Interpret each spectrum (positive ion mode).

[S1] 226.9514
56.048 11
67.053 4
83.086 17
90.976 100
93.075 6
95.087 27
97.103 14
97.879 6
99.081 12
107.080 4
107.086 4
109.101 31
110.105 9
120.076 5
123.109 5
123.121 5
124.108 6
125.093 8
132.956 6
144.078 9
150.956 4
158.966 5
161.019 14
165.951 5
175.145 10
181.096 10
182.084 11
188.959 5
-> Not annotated. Eluted at 768 s.

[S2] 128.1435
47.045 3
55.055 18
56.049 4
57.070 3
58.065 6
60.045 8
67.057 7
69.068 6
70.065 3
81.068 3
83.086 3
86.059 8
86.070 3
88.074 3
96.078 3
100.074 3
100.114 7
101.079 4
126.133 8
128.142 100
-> C8H18N+; most likely C8H17N as [M+H]+. No structure assigned. Eluted at 771 s.

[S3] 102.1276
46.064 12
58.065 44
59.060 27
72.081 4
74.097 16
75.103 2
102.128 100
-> Likely Triethylamine, CCN(CC)CC (C6H15N, [M+H]+). Class: Organonitrogen compounds. Confidence 0.82. Eluted at 771 s.
Candidates for C6H15N [M+H]+, with the chance of each: Triethylamine, CCN(CC)CC: 0.82; none of these: 0.18
Assigned peaks: 102.128 = precursor; 74.097 = C4H12N+; 72.081 = C4H10N+; 58.065 = C3H8N+; 46.064 = C2H8N+

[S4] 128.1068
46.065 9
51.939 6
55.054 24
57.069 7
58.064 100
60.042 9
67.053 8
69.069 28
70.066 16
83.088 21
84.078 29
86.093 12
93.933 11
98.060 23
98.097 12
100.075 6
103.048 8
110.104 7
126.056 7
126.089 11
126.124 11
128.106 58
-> Composition C7H14NO+; not identified further. This scan alone may not settle the call. Confidence 0.93. Eluted at 772 s.
Assigned peaks: 128.106 = precursor; 100.075 = C5H10NO+; 98.097 = C6H12N+; 98.060 = C5H8NO+; 69.069 = C5H9+; 58.064 = C3H8N+; 57.069 = C4H9+; 55.054 = C4H7+; 46.065 = C2H8N+

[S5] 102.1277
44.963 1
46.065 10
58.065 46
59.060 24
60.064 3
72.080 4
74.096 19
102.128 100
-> Likely Triethylamine, CCN(CC)CC (C6H15N, [M+H]+). Class: Organonitrogen compounds. Confidence 0.82. Eluted at 772 s.
Candidates for C6H15N [M+H]+, with the chance of each: Triethylamine, CCN(CC)CC: 0.82; none of these: 0.18
Assigned peaks: 102.128 = precursor; 74.096 = C4H12N+; 72.080 = C4H10N+; 58.065 = C3H8N+; 46.065 = C2H8N+

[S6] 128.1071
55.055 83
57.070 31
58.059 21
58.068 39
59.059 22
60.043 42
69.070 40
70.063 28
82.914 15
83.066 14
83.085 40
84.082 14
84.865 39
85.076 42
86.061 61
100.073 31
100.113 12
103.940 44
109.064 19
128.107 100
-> Composition C7H14NO+; not identified further. Eluted at 773 s.

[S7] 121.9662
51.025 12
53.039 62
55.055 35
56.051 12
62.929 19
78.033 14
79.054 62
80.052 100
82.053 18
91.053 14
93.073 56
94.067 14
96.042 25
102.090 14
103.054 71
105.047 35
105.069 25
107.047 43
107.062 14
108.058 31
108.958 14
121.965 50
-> Unknown. Eluted at 773 s.

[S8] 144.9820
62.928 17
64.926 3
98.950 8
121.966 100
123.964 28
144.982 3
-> Likely inorganic or metal-containing ion. Confidence 0.80. Eluted at 775 s.

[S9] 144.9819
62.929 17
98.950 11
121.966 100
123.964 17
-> Likely inorganic or metal-containing ion. Confidence 0.80. Eluted at 776 s.

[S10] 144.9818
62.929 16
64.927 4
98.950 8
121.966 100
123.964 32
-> Likely inorganic or metal-containing ion. Confidence 0.80. Eluted at 777 s.

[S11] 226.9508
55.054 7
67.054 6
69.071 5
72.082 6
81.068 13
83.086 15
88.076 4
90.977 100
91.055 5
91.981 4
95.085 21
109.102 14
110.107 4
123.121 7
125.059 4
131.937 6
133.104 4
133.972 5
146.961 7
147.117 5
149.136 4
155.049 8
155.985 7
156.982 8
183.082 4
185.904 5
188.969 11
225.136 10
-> No confident match or formula. Eluted at 778 s.

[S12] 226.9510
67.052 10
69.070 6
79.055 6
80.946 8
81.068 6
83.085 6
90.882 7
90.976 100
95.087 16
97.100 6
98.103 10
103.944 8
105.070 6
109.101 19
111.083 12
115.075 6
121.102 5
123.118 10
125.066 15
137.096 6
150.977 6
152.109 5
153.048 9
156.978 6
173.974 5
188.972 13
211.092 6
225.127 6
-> No annotation. Eluted at 781 s.

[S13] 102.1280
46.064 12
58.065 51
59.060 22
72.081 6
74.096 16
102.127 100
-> Likely Triethylamine, CCN(CC)CC (C6H15N, [M+H]+). Confidence 0.82. Eluted at 781 s.
Candidates for C6H15N [M+H]+, with the chance of each: Triethylamine, CCN(CC)CC: 0.82; none of these: 0.18
Assigned peaks: 102.127 = precursor; 74.096 = C4H12N+; 72.081 = C4H10N+; 58.065 = C3H8N+; 46.064 = C2H8N+

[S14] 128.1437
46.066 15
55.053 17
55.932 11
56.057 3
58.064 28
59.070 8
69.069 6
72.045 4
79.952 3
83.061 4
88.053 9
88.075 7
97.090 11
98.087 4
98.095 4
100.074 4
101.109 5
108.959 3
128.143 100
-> Composition C8H18N+; not identified further. This scan alone may not settle the call. Eluted at 782 s.

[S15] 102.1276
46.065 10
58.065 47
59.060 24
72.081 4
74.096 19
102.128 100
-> Likely Triethylamine, CCN(CC)CC (C6H15N, [M+H]+). Confidence 0.82. Eluted at 782 s.
Candidates for C6H15N [M+H]+, with the chance of each: Triethylamine, CCN(CC)CC: 0.82; none of these: 0.18
Assigned peaks: 102.128 = precursor; 74.096 = C4H12N+; 72.081 = C4H10N+; 58.065 = C3H8N+; 46.065 = C2H8N+

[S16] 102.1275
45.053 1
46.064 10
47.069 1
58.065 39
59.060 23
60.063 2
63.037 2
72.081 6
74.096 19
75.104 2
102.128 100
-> Likely Triethylamine, CCN(CC)CC (C6H15N, [M+H]+). Confidence 0.82. Eluted at 783 s.
Candidates for C6H15N [M+H]+, with the chance of each: Triethylamine, CCN(CC)CC: 0.82; none of these: 0.18
Assigned peaks: 102.128 = precursor; 74.096 = C4H12N+; 72.081 = C4H10N+; 58.065 = C3H8N+; 46.064 = C2H8N+

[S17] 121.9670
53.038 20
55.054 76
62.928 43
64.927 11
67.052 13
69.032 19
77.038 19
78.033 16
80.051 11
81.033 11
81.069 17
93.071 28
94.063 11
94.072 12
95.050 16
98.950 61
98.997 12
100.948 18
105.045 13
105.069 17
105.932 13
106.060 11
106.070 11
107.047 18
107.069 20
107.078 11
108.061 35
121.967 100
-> No annotation. Eluted at 785 s.

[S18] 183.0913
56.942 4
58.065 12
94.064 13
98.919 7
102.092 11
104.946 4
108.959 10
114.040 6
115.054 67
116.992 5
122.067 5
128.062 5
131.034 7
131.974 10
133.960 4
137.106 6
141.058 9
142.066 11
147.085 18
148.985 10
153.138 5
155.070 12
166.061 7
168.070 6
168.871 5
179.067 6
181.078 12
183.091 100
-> Tentatively Harman, Cc1nccc2c1[nH]c1ccccc12 (C12H10N2, [M+H]+). Eluted at 786 s.

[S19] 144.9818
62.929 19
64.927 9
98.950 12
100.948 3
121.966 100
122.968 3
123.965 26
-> Likely inorganic or metal-containing ion. Confidence 0.80. Eluted at 786 s.

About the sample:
Mass spectrometer: UHPLC-ESI-MS qTof
Study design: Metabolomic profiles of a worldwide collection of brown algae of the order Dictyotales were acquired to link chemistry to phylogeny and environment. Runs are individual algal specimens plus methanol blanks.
Run type: blank
Project: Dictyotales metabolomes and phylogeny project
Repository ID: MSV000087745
